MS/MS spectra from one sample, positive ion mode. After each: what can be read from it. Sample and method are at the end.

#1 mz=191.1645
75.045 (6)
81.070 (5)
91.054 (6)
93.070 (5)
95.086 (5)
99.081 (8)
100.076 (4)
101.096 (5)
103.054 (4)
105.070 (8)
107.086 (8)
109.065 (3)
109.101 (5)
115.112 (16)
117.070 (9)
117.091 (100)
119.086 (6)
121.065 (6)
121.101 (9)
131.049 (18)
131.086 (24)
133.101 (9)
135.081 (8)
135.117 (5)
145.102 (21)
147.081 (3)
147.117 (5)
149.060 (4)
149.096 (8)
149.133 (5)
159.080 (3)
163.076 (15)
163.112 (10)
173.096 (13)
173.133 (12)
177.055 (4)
C10H23O3+; most likely C10H22O3 as [M+H]+. No structure assigned. Estimated probability 0.89. tR 400 s.
Annotated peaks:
- 121.101 C9H13+
- 117.091 C6H13O2+
- 115.112 C7H15O+
- 109.101 C8H13+
- 107.086 C8H11+
- 101.096 C6H13O+
- 99.081 C6H11O+
- 95.086 C7H11+
- 93.070 C7H9+
- 81.070 C6H9+
- 75.045 C3H7O2+

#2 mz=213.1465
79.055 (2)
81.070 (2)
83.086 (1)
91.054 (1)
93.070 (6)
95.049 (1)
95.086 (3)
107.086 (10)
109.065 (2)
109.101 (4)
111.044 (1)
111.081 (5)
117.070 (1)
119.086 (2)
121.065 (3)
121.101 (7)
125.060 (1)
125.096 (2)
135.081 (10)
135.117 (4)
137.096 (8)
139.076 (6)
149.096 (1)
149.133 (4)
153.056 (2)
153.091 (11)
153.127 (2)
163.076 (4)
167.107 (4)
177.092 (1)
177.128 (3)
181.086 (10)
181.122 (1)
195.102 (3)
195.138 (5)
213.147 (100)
Composition C10H22NaO3+; not identified further. Another ion of the same compound would help confirm this. tR 401 s.

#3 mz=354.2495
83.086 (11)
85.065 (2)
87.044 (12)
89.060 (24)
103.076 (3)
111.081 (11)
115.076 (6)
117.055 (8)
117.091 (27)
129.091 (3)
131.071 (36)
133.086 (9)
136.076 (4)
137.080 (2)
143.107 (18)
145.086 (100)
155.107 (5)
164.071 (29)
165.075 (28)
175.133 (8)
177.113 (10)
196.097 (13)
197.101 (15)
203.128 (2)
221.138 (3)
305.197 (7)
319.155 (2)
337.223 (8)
Best ion formula, uncertain: C16H36NO7+. Estimated probability 0.82. tR 401 s.
Annotated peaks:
- 337.223 C16H33O7+
- 305.197 C15H29O6+
- 177.113 C8H17O4+
- 175.133 C9H19O3+
- 164.071 C9H10NO2+
- 155.107 C9H15O2+
- 145.086 C7H13O3+
- 143.107 C8H15O2+
- 131.071 C6H11O3+
- 117.091 C6H13O2+
- 117.055 C5H9O3+
- 115.076 C6H11O2+
- 111.081 C7H11O+
- 89.060 C4H9O2+
- 87.044 C4H7O2+
- 83.086 C6H11+

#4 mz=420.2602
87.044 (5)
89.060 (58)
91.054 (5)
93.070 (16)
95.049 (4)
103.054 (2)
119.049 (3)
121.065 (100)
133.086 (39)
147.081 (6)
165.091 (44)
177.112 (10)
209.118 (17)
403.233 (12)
[M+NH4]+ of C20H34O8, probably OCCOCCOCCOCCOCCOCCOCCOc1ccccc1. Estimated probability 0.78. tR 402 s.
Annotated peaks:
- 403.233 C20H35O8+
- 209.118 C12H17O3+
- 177.112 C8H17O4+
- 165.091 C10H13O2+
- 147.081 C10H11O+
- 121.065 C8H9O+
- 95.049 C6H7O+
- 93.070 C7H9+
- 91.054 C7H7+
- 89.060 C4H9O2+
- 87.044 C4H7O2+
Structure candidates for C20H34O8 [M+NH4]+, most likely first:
- OCCOCCOCCOCCOCCOCCOCCOc1ccccc1 78%
- none of these 22%

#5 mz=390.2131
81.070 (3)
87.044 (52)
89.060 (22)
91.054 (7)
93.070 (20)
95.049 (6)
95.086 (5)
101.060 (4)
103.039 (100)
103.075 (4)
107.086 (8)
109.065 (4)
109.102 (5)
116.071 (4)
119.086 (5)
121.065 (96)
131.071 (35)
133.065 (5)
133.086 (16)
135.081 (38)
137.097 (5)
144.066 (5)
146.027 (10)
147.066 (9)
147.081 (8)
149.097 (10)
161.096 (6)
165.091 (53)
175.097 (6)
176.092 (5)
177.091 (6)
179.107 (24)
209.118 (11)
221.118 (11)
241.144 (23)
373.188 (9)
Tentatively O=C(O)COCCOCCOCCOCCOCCOc1ccccc1 (C18H28O8, [M+NH4]+). Estimated probability 0.53. tR 405 s.
Annotated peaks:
- 373.188 C18H29O8+
- 241.144 C13H21O4+
- 209.118 C12H17O3+
- 179.107 C11H15O2+
- 177.091 C11H13O2+
- 176.092 C7H14NO4+
- 175.097 C8H15O4+
- 165.091 C10H13O2+
- 161.096 C11H13O+
- 149.097 C10H13O+
- 147.081 C10H11O+
- 147.066 C6H11O4+
- 137.097 C9H13O+
- 135.081 C9H11O+
- 133.065 C9H9O+
- 131.071 C6H11O3+
- 121.065 C8H9O+
- 119.086 C9H11+
- 109.102 C8H13+
- 107.086 C8H11+
- 103.039 C4H7O3+
- 101.060 C5H9O2+
- 95.086 C7H11+
- 95.049 C6H7O+
- 93.070 C7H9+
- 91.054 C7H7+
- 89.060 C4H9O2+
- 87.044 C4H7O2+
Structure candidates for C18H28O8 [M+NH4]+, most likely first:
- O=C(O)COCCOCCOCCOCCOCCOc1ccccc1 53%
- none of these 47%

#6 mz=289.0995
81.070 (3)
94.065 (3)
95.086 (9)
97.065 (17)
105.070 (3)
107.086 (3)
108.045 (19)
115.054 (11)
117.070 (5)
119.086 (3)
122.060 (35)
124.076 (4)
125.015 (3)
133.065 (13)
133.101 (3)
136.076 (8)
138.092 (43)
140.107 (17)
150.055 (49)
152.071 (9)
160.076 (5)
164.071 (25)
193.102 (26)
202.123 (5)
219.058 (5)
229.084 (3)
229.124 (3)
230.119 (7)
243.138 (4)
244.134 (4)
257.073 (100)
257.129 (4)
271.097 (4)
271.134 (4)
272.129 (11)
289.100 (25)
Neutral losses: CH4O to 257.073. Fragments with one fitting formula: 152.071 C8H10NO2+, 138.092 C8H12NO+, 136.076 C8H10NO+, 122.060 C7H8NO+, 117.070 C9H9+, 115.054 C9H7+, 108.045 C6H6NO+, 97.065 C6H9O+, 95.086 C7H11+. tR 407 s.

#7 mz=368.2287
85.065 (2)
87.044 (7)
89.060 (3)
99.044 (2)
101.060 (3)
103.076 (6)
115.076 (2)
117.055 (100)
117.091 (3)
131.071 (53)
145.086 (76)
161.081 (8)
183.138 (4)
C16H34NO8+; most likely C16H30O8 as [M+NH4]+. No structure assigned. Estimated probability 0.84. tR 410 s.
Annotated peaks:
- 183.138 C11H19O2+
- 161.081 C7H13O4+
- 145.086 C7H13O3+
- 131.071 C6H11O3+
- 117.055 C5H9O3+
- 103.076 C5H11O2+
- 87.044 C4H7O2+
Structure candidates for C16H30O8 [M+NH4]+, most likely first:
- CCOC(=O)CCOCCOCCOCCOCCC(=O)OCC 16%
- C=CCOCCOCCOCCOCCOCCOCC(=O)OC 10%
- C=CCOCCOCCOCCOCCOCCOCCC(=O)O 6%
- C=COCCOCCOCCOCCOCCOCCC(=O)OC 4%
- none of these 64%

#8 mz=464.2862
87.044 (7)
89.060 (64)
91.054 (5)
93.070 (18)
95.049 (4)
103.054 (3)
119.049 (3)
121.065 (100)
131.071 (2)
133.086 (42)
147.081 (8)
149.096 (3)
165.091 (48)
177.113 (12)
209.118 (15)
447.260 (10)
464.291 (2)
Tentatively OCCOCCOCCOCCOCCOCCOCCOCCOc1ccccc1 (C22H38O9, [M+NH4]+). Estimated probability 0.68. tR 411 s.
Annotated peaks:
- 464.291 precursor
- 447.260 C22H39O9+
- 209.118 C12H17O3+
- 177.113 C8H17O4+
- 165.091 C10H13O2+
- 147.081 C10H11O+
- 121.065 C8H9O+
- 95.049 C6H7O+
- 93.070 C7H9+
- 91.054 C7H7+
- 89.060 C4H9O2+
- 87.044 C4H7O2+
Structure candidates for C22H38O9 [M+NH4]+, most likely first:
- OCCOCCOCCOCCOCCOCCOCCOCCOc1ccccc1 68%
- none of these 32%

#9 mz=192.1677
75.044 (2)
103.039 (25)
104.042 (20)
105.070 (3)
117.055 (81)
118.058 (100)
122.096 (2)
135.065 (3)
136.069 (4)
Best ion formula, uncertain: C10H23O3+. What was isolated is the M+1 isotope of that ion. tR 411 s.

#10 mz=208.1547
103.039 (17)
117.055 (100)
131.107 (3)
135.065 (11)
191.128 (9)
C9H22NO4+; most likely C9H18O4 as [M+NH4]+. No structure assigned. Much of the strong signal is not assigned to this ion. tR 412 s.

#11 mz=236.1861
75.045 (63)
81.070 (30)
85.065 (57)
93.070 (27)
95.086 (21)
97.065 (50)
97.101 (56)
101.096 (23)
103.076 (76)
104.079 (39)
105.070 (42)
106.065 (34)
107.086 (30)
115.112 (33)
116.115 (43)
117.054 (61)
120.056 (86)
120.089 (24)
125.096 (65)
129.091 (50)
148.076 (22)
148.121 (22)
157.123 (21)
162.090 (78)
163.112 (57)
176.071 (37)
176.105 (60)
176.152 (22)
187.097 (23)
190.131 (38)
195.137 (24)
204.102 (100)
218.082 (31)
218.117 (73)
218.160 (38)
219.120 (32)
Best ion formula, uncertain: C11H26NO4+. tR 413 s.

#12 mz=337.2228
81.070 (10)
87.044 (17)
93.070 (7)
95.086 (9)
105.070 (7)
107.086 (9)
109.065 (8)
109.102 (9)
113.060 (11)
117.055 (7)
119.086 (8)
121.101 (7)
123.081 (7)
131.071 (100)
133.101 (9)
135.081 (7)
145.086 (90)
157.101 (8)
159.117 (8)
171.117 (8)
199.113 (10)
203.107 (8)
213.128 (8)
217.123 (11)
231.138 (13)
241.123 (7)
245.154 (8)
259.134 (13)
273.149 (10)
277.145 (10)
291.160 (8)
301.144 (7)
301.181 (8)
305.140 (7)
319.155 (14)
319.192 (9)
Best ion formula, uncertain: C16H33O7+. Another ion of the same compound would help confirm this. Estimated probability 0.74. tR 414 s.
Annotated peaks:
- 171.117 C13H15+
- 159.117 C12H15+
- 157.101 C12H13+
- 145.086 C7H13O3+
- 135.081 C9H11O+
- 131.071 C6H11O3+
- 123.081 C8H11O+
- 121.101 C9H13+
- 119.086 C9H11+
- 117.055 C5H9O3+
- 113.060 C6H9O2+
- 109.102 C8H13+
- 109.065 C7H9O+
- 107.086 C8H11+
- 105.070 C8H9+
- 95.086 C7H11+
- 93.070 C7H9+
- 87.044 C4H7O2+
- 81.070 C6H9+

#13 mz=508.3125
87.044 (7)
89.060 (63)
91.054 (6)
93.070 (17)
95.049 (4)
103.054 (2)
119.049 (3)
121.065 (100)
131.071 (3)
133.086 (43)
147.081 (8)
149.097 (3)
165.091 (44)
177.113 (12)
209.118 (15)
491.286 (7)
[M+NH4]+ of C24H42O10, probably OCCOCCOCCOCCOCCOCCOCCOCCOCCOc1ccccc1. Estimated probability 0.76. tR 417 s.
Annotated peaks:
- 491.286 C24H43O10+
- 209.118 C12H17O3+
- 177.113 C8H17O4+
- 165.091 C10H13O2+
- 147.081 C10H11O+
- 121.065 C8H9O+
- 95.049 C6H7O+
- 93.070 C7H9+
- 91.054 C7H7+
- 89.060 C4H9O2+
- 87.044 C4H7O2+
Structure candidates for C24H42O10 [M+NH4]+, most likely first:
- OCCOCCOCCOCCOCCOCCOCCOCCOCCOc1ccccc1 76%
- none of these 24%

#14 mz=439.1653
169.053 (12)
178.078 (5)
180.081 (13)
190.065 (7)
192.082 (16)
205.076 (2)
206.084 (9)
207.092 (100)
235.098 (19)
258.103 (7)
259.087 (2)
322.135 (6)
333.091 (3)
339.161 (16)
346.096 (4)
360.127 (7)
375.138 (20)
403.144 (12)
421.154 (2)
C22H24ClN6O2+; most likely C22H23ClN6O2 as [M+H]+. No structure assigned. Class: Azoles. Estimated probability 0.99. tR 418 s.
Annotated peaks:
- 403.144 C22H20ClN6+
- 339.161 C22H19N4+
- 258.103 C17H12N3+
- 235.098 C14H11N4+
- 207.092 C14H11N2+
- 192.082 C14H10N+
- 190.065 C14H8N+
- 180.081 C13H10N+
- 169.053 C8H10ClN2+
Structure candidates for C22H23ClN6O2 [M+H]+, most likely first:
- CCCC(O)c1nc(Cl)c(CO)n1Cc1ccc(-c2ccccc2-c2nn[nH]n2)cc1 16%
- CC(O)CCc1nc(Cl)c(CO)n1Cc1ccc(-c2ccccc2-c2nn[nH]n2)cc1 14%
- none of these 70%

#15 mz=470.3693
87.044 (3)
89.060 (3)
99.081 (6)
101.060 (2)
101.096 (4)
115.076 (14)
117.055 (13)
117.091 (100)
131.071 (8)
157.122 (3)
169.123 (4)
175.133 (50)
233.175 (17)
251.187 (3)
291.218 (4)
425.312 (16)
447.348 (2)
C23H52NO8+; most likely C23H48O8 as [M+NH4]+. No structure assigned. A better scan would help confirm this. Estimated probability 0.88. tR 420 s.
Annotated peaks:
- 425.312 C21H45O8+
- 233.175 C12H25O4+
- 175.133 C9H19O3+
- 131.071 C6H11O3+
- 117.091 C6H13O2+
- 117.055 C5H9O3+
- 115.076 C6H11O2+
- 99.081 C6H11O+
Structure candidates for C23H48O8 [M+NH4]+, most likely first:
- CCOC(C)COC(C)COC(C)COC(C)COC(C)COC(C)COC(C)CO 19%
- CCOCC(C)OCC(C)OCC(C)OCC(C)OCC(C)OCC(C)OCC(C)O 18%
- none of these 63%

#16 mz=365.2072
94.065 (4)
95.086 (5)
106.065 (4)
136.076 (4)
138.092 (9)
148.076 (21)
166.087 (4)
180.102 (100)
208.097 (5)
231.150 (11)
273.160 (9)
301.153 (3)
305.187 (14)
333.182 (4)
C19H29N2O5+; most likely C19H28N2O5 as [M+H]+. No structure assigned. Estimated probability 0.87. tR 422 s.
Annotated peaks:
- 305.187 C17H25N2O3+
- 273.160 C16H21N2O2+
- 231.150 C14H19N2O+
- 208.097 C11H14NO3+
- 180.102 C10H14NO2+
- 148.076 C9H10NO+
- 138.092 C8H12NO+
- 136.076 C8H10NO+
- 106.065 C7H8N+
- 95.086 C7H11+

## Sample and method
Source given for the study: environmental samples
Mass spectrometer: Q Exactive
Study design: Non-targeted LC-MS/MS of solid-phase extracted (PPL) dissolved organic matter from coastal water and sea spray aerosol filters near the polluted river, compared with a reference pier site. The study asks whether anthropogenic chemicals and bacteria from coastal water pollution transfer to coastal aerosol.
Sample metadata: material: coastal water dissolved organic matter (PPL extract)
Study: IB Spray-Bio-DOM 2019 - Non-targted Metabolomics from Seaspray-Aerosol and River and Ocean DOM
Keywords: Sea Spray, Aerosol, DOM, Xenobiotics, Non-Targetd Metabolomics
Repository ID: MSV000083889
